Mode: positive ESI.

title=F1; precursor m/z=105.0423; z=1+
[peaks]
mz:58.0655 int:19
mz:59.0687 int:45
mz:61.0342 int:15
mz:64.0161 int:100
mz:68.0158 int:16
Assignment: Ion formula probably C4H6N2Na+. RT 13.7 min. CE 53.
Peak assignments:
64.0161: C2H3NNa+ loss of C2H3N

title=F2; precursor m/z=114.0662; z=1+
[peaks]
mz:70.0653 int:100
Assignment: Ion formula C4H8N3O+; adduct and structure open. RT 13.5 min. CE 53.

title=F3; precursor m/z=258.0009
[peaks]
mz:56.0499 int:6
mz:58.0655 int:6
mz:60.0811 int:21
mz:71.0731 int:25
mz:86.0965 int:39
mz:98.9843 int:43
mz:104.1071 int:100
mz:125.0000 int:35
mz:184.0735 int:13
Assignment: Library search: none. No confident formula. By mass alone: 56.0499 C3H6N+. The spectrum may be mixed. RT 13.6 min. CE 53.

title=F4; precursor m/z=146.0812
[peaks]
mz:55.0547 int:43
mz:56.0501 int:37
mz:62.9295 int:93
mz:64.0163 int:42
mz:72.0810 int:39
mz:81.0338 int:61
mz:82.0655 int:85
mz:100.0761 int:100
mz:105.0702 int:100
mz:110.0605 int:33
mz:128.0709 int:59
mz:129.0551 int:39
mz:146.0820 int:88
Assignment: Ion formula C6H12NO3+; adduct and structure open. RT 13.7 min. CE 53.
Peak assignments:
55.0547: C4H7+ loss of C2H5NO3
56.0501: C3H6N+ loss of C3H6O3
72.0810: C4H10N+ loss of C2H2O3
81.0338: C5H5O+ loss of CH7NO2
82.0655: C5H8N+ loss of CH2O2 + H2O
100.0761: C5H10NO+ loss of CH2O2
110.0605: C6H8NO+ loss of 2 H2O
128.0709: C6H10NO2+ loss of H2O
129.0551: C6H9O3+ loss of NH3
146.0820: C6H12NO3+ (precursor)

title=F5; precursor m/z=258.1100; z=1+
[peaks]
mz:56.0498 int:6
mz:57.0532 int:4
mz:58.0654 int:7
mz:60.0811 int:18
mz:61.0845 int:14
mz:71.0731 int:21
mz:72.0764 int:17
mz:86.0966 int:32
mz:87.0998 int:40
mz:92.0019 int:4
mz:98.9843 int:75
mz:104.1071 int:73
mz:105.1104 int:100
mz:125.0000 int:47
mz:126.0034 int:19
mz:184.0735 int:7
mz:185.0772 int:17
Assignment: Ion formula C8H21NO6P+; adduct and structure open. Likely class: Glycerophospholipids. RT 13.7 min. CE 53.
Peak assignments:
56.0498: C3H6N+
58.0654: C3H8N+
60.0811: C3H10N+ loss of C5H11O6P
86.0966: C5H12N+ loss of C3H9O6P
98.9843: H4O4P+ loss of C8H17NO2
104.1071: C5H14NO+ loss of C3H7O5P
125.0000: C2H6O4P+ loss of C6H15NO2
184.0735: C5H15NO4P+ loss of C3H6O2

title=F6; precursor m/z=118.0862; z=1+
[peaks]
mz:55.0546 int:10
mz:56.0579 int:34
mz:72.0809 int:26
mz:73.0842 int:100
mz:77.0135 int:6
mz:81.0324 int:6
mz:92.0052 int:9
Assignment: Ion formula C5H12NO2+; adduct and structure open. Some main peaks are unassigned, so the spectrum may be mixed. RT 12.8 min. CE 53.

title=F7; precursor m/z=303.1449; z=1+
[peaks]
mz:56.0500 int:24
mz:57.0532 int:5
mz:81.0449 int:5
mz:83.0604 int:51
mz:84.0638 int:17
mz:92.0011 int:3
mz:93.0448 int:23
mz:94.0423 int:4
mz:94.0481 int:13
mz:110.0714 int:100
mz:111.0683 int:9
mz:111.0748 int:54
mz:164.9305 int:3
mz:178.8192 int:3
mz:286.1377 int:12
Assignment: C15H19N4O3+; most likely C15H18N4O3 as [M+H]+. No structure assigned. Likely class: Carboxylic acids and derivatives. RT 13.0 min. CE 53.
Peak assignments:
56.0500: C3H6N+
81.0449: C4H5N2+
83.0604: C4H7N2+
93.0448: C5H5N2+
110.0714: C5H8N3+ loss of C10H11NO3
Ranked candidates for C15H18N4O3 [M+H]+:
0.15 Histidinyl-Phenylalanine, NC(Cc1cnc[nH]1)C(=O)NC(Cc1ccccc1)C(=O)O
0.85 something else

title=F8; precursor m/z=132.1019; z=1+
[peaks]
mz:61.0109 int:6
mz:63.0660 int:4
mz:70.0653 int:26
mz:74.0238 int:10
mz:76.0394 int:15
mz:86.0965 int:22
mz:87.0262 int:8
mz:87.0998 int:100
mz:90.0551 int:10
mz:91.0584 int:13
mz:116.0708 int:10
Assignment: C6H14NO2+; most likely C6H13NO2 as [M+H]+. No structure assigned. Some main peaks are unassigned, so the spectrum may be mixed. RT 13.1 min. CE 53.

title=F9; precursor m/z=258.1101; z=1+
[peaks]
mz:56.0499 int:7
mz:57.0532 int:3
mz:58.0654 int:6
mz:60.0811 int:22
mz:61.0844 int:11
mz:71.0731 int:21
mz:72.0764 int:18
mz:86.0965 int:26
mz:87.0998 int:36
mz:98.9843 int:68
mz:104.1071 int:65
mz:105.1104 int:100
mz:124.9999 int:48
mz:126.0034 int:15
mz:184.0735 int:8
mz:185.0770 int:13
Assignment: Ion formula C8H21NO6P+; adduct and structure open. Likely class: Glycerophospholipids. RT 13.4 min. CE 53.
Peak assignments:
56.0499: C3H6N+
58.0654: C3H8N+
60.0811: C3H10N+ loss of C5H11O6P
86.0965: C5H12N+ loss of C3H9O6P
98.9843: H4O4P+ loss of C8H17NO2
104.1071: C5H14NO+ loss of C3H7O5P
124.9999: C2H6O4P+ loss of C6H15NO2
184.0735: C5H15NO4P+ loss of C3H6O2

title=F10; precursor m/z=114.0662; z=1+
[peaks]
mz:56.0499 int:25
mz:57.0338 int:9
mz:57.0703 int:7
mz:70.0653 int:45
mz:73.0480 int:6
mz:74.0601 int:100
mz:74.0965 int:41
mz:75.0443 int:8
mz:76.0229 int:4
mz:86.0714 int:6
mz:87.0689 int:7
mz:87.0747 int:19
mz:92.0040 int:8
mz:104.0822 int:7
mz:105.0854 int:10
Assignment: C4H8N3O+; most likely C4H7N3O as [M+H]+. No structure assigned. A better scan would help confirm this. RT 13.6 min. CE 53.
Peak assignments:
56.0499: C3H6N+ loss of CH2N2O
57.0338: C3H5O+ loss of CH3N3
74.0601: C3H8NO+ loss of CN2
86.0714: C3H8N3+ loss of CO

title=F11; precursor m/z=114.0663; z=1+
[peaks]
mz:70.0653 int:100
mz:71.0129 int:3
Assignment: C4H8N3O+; most likely C4H7N3O as [M+H]+. No structure assigned. RT 13.1 min. CE 53.

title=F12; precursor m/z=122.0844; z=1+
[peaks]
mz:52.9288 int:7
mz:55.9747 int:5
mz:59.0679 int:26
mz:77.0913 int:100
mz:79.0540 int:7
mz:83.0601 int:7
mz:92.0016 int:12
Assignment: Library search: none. No confident formula. By mass alone: 83.0601 C4H7N2+, 79.0540 C6H7+. RT 12.9 min. CE 53.

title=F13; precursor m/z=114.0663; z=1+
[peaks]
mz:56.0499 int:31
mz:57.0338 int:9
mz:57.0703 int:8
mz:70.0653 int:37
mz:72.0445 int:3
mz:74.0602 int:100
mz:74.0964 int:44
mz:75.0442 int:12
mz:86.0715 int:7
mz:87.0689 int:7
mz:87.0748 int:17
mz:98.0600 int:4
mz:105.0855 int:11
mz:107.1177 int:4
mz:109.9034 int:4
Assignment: Ion formula C4H8N3O+; adduct and structure open. A better scan would help confirm this. RT 13.2 min. CE 53.
Peak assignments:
56.0499: C3H6N+ loss of CH2N2O
57.0338: C3H5O+ loss of CH3N3
74.0602: C3H8NO+ loss of CN2
86.0715: C3H8N3+ loss of CO

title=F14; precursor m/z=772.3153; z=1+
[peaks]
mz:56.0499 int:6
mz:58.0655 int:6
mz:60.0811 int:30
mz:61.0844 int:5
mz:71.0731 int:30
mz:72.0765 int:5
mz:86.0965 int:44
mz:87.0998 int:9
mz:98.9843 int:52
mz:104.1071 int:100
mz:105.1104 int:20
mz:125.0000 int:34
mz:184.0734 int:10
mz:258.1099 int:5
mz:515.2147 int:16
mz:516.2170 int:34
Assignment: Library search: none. No confident formula. By mass alone: 104.1071 C5H14NO+, 86.0965 C5H12N+, 60.0811 C3H10N+, 58.0655 C3H8N+, 56.0499 C3H6N+. RT 13.5 min. CE 53.

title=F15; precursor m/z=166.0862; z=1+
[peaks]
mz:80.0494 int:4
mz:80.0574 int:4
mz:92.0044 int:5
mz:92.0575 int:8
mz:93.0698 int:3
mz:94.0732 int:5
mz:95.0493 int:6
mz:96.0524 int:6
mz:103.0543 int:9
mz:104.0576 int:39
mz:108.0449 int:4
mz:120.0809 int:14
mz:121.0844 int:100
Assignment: Ion formula C9H12NO2+; adduct and structure open. Some main peaks are unassigned, so the spectrum may be mixed. RT 13.2 min. CE 53.

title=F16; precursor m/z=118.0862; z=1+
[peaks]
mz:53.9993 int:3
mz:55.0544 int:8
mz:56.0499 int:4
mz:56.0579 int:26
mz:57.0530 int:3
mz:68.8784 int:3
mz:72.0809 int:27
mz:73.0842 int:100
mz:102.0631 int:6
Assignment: Ion formula C5H12NO2+; adduct and structure open. Some main peaks are unassigned, so the spectrum may be mixed. RT 13.2 min. CE 53.

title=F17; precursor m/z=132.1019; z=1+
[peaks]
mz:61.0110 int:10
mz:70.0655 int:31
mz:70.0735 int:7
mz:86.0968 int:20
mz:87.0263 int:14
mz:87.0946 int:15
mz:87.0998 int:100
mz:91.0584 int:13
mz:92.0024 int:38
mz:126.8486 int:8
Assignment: C6H14NO2+; most likely C6H13NO2 as [M+H]+. No structure assigned. Some main peaks are unassigned, so the spectrum may be mixed. RT 13.7 min. CE 53.

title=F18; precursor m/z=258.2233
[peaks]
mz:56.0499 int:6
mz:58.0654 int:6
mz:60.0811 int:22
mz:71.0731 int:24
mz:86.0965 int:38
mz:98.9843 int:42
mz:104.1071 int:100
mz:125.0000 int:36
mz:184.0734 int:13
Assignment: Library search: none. No confident formula. By mass alone: 86.0965 C5H12N+, 60.0811 C3H10N+, 58.0654 C3H8N+, 56.0499 C3H6N+. The spectrum may be mixed. RT 13.6 min. CE 53.

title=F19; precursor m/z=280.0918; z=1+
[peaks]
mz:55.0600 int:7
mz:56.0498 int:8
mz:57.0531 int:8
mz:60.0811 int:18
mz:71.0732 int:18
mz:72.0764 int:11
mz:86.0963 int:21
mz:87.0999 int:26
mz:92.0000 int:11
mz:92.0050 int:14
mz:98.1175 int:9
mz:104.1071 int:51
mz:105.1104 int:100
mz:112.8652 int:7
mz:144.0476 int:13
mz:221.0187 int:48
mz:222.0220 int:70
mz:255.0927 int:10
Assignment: Ion formula C8H20NNaO6P+; adduct and structure open. Some main peaks are unassigned, so the spectrum may be mixed. RT 13.4 min. CE 53.

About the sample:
Species: Mus musculus
Mass spectrometer: Thermo Q Exactive Orbitrap
Run details: time: 4 h after injection; treatment: vehicle (saline); material: duodenum intestinal content; chromatography: HILIC; Merck SeQuant ZIC-HILIC (150 x 2.1 mm, 5 µm); treatment group: Vehicle; sample source: Intestinal content
Dataset: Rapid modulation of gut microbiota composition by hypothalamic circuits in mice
